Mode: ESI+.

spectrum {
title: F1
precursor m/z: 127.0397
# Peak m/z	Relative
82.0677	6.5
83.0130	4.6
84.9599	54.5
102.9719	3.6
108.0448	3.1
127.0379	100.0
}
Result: Best ion formula, uncertain: C6H7O3+. This scan alone may not settle the call. RT = 109 s

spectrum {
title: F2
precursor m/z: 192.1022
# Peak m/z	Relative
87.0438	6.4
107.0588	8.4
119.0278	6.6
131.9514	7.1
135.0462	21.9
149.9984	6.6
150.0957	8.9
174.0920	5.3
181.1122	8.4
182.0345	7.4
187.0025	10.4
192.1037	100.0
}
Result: Composition C11H14NO2+; not identified further. This scan alone may not settle the call. RT = 122 s

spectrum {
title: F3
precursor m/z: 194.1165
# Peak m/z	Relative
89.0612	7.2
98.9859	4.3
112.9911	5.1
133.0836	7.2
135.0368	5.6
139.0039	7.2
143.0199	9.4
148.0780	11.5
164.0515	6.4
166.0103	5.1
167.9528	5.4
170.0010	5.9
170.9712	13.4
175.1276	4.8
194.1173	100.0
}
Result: Best ion formula, uncertain: C11H16NO2+. This scan alone may not settle the call. RT = 124 s

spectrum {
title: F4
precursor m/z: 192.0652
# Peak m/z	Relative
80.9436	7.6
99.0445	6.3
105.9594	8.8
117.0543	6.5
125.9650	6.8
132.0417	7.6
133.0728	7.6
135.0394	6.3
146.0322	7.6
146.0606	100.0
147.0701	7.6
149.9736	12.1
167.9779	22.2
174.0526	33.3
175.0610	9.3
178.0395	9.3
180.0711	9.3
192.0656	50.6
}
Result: Likely formula C10H9NO3 ([M+H]+, ion C10H10NO3+). This scan alone may not settle the call. RT = 129 s.
Possible structures for C10H9NO3 [M+H]+ (probability): (2-oxo-2,3-dihydro-1H-indol-3-yl)acetic acid, O=C(O)CC1C(O)=Nc2ccccc21 (0.13) | 5-hydroxyindole-3-acetic acid, O=C(O)Cc1c[nH]c2ccc(O)cc12 (0.05) | none of these (0.82)
Peak formulas, by exact mass: 192.0656: C10H10NO3+ (precursor) | 146.0606: C9H8NO+ (CH2O2 lost) | 99.0445: C5H7O2+ (C5H3NO lost)

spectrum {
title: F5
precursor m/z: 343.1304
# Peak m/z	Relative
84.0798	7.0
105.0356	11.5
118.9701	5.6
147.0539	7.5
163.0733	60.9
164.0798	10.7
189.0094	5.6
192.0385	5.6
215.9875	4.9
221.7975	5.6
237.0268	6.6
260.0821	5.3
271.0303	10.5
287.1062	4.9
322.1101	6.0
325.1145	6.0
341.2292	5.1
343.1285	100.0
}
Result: Best ion formula, uncertain: C18H19N2O5+. This scan alone may not settle the call. RT = 134 s.
Peak formulas, by exact mass: 343.1285: C18H19N2O5+ (precursor) | 287.1062: C15H15N2O4+ (C3H4O lost) | 163.0733: C5H11N2O4+ | 105.0356: C7H5O+ | 84.0798: C5H10N+

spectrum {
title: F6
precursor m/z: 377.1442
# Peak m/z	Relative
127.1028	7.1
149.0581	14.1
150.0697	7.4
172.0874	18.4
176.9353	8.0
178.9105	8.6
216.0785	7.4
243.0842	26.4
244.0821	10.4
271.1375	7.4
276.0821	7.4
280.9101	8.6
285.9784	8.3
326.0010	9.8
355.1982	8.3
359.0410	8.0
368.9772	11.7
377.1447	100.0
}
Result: Tentatively Riboflavin, Cc1cc2nc3c(=O)[nH]c(=O)nc-3n(CC(O)C(O)C(O)CO)c2cc1C (C17H20N4O6, [M+H]+). RT = 137 s

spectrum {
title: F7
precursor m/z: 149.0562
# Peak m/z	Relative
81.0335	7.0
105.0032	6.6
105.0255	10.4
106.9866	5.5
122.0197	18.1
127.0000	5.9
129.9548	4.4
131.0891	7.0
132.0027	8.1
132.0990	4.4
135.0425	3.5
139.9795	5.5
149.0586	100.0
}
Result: Best ion formula, uncertain: C7H10NaO2+. This scan alone may not settle the call. RT = 139 s

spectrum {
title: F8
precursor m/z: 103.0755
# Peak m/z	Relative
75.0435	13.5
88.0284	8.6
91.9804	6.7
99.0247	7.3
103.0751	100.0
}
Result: Likely formula C5H10O2 ([M+H]+, ion C5H11O2+). RT = 142 s

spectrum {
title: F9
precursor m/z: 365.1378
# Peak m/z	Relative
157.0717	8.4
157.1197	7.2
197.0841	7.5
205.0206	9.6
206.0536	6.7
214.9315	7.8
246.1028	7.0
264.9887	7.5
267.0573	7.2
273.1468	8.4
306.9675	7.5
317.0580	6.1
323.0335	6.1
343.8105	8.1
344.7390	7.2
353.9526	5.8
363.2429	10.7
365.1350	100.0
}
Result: Best ion formula, uncertain: C20H22NaO5+. Another ion of the same compound would help confirm this. RT = 144 s

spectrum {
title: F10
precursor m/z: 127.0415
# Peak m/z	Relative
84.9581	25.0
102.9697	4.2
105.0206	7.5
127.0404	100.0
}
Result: Reads as inorganic or metal-containing ion. This scan alone may not settle the call. RT = 146 s

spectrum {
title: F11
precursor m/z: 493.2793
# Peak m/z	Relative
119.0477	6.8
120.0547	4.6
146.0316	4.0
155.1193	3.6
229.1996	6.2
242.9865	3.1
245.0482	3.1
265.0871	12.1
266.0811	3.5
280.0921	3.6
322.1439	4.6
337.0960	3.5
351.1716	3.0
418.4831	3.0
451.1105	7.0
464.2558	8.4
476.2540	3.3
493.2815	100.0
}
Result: [M+H]+ of C28H36N4O4; a weak lead is O=C1C2c3cc(ccc3OC2c2ccc(O)cc2)C2CC(O)=NCCCN1CCCCNCCCN2 or something close to it. This scan alone may not settle the call. RT = 148 s.
Possible structures for C28H36N4O4 [M+H]+ (probability): O=C1C2c3cc(ccc3OC2c2ccc(O)cc2)C2CC(O)=NCCCN1CCCCNCCCN2 (0.34) | O=C1CC2NCCCNCCCCN(CCCN1)C(=O)C1c3c(cccc32)OC1c1ccc(O)cc1 (0.10) | O=C1CC2NCCCNCCCCN(CCCN1)C(=O)C=Cc1ccc(O)c(c1)Oc1ccc2cc1 (0.05) | none of these (0.51)
Peak formulas, by exact mass: 493.2815: C28H37N4O4+ (precursor) | 476.2540: C28H34N3O4+ (NH3 lost) | 464.2558: C27H34N3O4+ (CH3N lost) | 351.1716: C21H23N2O3+ | 337.0960: C17H13N4O4+ | 322.1439: C20H20NO3+ | 266.0811: C16H12NO3+ | 265.0871: C17H13O3+ | 155.1193: C8H15N2O+ | 120.0547: C6H6N3+

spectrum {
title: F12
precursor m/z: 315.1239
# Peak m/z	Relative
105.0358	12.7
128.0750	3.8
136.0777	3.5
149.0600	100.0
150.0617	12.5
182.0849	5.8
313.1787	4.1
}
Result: [M+H]+ of C18H18O5, probably Diethylene glycol dibenzoate, O=C(OCCOCCOC(=O)c1ccccc1)c1ccccc1. RT = 148 s.
Possible structures for C18H18O5 [M+H]+ (probability): Diethylene glycol dibenzoate, O=C(OCCOCCOC(=O)c1ccccc1)c1ccccc1 (0.85) | none of these (0.15)
Peak formulas, by exact mass: 149.0600: C9H9O2+ | 105.0358: C7H5O+ benzoyl

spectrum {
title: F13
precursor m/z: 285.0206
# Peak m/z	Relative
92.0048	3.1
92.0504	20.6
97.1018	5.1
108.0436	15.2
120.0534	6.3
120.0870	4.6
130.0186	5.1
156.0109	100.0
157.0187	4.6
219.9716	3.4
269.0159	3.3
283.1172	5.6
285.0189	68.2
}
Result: [M+H]+ of C10H9ClN4O2S, probably Sulfachloropyridazine, Nc1ccc(S(=O)(=O)Nc2ccc(Cl)nn2)cc1. Likely class: Benzene and substituted derivatives. RT = 152 s.
Possible structures for C10H9ClN4O2S [M+H]+ (probability): Sulfachloropyridazine, Nc1ccc(S(=O)(=O)Nc2ccc(Cl)nn2)cc1 (0.86) | Sulfaclozine, Nc1ccc(S(=O)(=O)Nc2cncc(Cl)n2)cc1 (0.04) | none of these (0.10)
Peak formulas, by exact mass: 285.0189: C10H10ClN4O2S+ (precursor) | 156.0109: C6H6NO2S+ | 92.0504: C6H6N+

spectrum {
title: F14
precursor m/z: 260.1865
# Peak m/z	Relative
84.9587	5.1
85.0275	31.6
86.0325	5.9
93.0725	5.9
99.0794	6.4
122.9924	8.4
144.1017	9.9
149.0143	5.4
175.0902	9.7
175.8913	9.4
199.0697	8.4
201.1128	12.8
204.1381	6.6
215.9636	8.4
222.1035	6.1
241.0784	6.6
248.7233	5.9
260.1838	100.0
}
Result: Best ion formula, uncertain: C13H26NO4+. RT = 155 s

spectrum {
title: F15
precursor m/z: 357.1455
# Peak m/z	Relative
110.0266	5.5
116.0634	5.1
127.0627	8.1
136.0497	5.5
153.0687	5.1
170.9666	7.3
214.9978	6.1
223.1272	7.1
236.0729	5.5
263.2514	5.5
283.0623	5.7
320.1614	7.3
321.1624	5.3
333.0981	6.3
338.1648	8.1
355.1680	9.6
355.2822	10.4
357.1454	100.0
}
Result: Best ion formula, uncertain: C19H21N2O5+. This scan alone may not settle the call. RT = 161 s

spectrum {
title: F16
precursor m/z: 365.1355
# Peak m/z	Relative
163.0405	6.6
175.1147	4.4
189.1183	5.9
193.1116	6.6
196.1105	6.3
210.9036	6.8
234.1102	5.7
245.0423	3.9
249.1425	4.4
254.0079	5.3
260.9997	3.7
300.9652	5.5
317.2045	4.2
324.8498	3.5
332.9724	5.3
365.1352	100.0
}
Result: Composition C20H22NaO5+; not identified further. Another ion of the same compound would help confirm this. RT = 172 s

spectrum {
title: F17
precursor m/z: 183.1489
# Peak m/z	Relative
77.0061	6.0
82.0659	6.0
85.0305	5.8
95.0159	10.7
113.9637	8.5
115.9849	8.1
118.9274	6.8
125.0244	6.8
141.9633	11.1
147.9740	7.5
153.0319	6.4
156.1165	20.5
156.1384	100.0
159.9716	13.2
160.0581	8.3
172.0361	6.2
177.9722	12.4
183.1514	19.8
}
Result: Likely formula C10H18N2O ([M+H]+, ion C10H19N2O+). This scan alone may not settle the call. RT = 179 s.
Peak formulas, by exact mass: 183.1514: C10H19N2O+ (precursor) | 156.1384: C9H18NO+ (HCN lost) | 82.0659: C5H8N+

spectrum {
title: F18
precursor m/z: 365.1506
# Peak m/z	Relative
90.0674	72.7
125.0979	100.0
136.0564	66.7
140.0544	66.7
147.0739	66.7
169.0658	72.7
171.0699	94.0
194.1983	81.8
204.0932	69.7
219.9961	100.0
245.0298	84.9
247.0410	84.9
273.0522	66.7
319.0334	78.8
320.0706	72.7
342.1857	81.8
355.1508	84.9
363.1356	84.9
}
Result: Best ion formula, uncertain: C19H22N2NaO4+. Another ion of the same compound would help confirm this. RT = 198 s

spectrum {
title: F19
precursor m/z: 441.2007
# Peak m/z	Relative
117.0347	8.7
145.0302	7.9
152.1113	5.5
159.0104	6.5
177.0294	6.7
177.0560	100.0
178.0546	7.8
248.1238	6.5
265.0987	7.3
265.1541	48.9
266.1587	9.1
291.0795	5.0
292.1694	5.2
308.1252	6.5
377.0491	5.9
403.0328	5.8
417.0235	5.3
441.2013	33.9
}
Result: [M+H]+ of C24H28N2O6; probably Diferuloyl putrescine, COc1cc(C=CC(=O)NCCCCNC(=O)C=Cc2ccc(O)c(OC)c2)ccc1O or a near isomer. Likely class: Cinnamic acids and derivatives. RT = 201 s.
Possible structures for C24H28N2O6 [M+H]+ (probability): Diferuloyl putrescine, COc1cc(C=CC(=O)NCCCCNC(=O)C=Cc2ccc(O)c(OC)c2)ccc1O (0.47) | COc1ccc(C=CC(=O)NCCCCNC(=O)C=Cc2ccc(OC)c(O)c2)cc1O (0.13) | COc1cc(C=CC(=O)N(CCCCN)C(=O)C=Cc2ccc(O)c(OC)c2)ccc1O (0.03) | none of these (0.37)
Peak formulas, by exact mass: 441.2013: C24H29N2O6+ (precursor) | 292.1694: C20H22NO+ | 265.1541: C14H21N2O3+ | 265.0987: C16H13N2O2+ | 177.0560: C10H9O3+ | 177.0294: C8H5N2O3+ | 145.0302: C9H5O2+ | 117.0347: C8H5O+

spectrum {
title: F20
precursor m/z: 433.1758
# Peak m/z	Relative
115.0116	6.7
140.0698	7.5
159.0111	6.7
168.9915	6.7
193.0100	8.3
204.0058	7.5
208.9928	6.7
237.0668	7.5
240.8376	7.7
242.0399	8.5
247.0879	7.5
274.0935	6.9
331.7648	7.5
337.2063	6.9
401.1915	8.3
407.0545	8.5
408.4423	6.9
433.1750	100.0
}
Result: Best ion formula, uncertain: C23H26N2NaO5+. Another ion of the same compound would help confirm this. RT = 204 s

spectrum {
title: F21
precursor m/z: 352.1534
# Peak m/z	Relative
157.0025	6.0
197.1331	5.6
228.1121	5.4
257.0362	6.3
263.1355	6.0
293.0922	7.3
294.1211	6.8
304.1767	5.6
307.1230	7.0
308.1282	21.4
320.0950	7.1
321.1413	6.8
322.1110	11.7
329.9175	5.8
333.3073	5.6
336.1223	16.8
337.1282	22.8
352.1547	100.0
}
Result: Best ion formula, uncertain: C21H22NO4+. RT = 205 s

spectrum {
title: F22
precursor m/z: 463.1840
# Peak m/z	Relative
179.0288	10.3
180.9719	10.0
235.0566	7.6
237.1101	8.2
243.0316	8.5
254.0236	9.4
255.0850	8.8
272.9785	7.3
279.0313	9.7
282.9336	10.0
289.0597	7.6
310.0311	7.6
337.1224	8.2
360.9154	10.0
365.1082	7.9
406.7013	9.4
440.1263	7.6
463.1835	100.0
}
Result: Best ion formula, uncertain: C24H28N2NaO6+. This scan alone may not settle the call. RT = 208 s

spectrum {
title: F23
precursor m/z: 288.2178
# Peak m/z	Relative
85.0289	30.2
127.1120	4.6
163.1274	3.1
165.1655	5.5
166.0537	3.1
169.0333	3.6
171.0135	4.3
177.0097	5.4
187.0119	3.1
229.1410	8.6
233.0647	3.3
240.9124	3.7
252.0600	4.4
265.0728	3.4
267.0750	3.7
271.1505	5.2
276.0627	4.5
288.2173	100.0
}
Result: Composition C15H30NO4+; not identified further. RT = 215 s

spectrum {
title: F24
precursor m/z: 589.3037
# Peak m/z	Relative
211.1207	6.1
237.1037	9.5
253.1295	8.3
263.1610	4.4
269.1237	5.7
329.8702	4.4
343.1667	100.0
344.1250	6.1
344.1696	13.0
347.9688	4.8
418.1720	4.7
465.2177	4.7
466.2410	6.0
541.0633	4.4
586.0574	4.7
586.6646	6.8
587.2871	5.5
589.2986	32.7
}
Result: Tentatively C=CC1=C(C)C(CC2=NC(=Cc3[nH]c(CC4NC(=O)C(C)=C4CC)c(C)c3CCC(=O)O)C(CCC(=O)O)=C2C)NC1=O (C33H40N4O6, [M+H]+). RT = 218 s.
Possible structures for C33H40N4O6 [M+H]+ (probability): C=CC1=C(C)C(CC2=NC(=Cc3[nH]c(CC4NC(=O)C(C)=C4CC)c(C)c3CCC(=O)O)C(CCC(=O)O)=C2C)NC1=O (0.67) | none of these (0.33)
Peak formulas, by exact mass: 589.2986: C33H41N4O6+ (precursor) | 344.1250: C17H18N3O5+ | 269.1237: C11H17N4O4+ | 263.1610: C11H23N2O5+ | 253.1295: C11H17N4O3+ | 237.1037: C15H13N2O+

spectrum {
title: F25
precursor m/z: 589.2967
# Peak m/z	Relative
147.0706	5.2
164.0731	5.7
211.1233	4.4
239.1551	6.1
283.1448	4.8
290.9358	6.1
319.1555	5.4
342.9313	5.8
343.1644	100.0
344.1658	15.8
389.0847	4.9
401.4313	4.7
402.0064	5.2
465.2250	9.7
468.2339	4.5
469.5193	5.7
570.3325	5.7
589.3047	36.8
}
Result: Likely formula C33H38N4O6 ([M+H]+, ion C33H39N4O6+). What was isolated is the M+2 isotope of that ion. RT = 222 s

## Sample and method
Species: Homo sapiens
MS platform: impact
Sample metadata: clinical group: healthy; time: day 18; method: C18 reverse phase, ESI positive, Maxis Impact HD; material: feces; extract: ethanol-water (9:1)
Title: Malawi Legume Study
Keywords: Stool, metabolomics
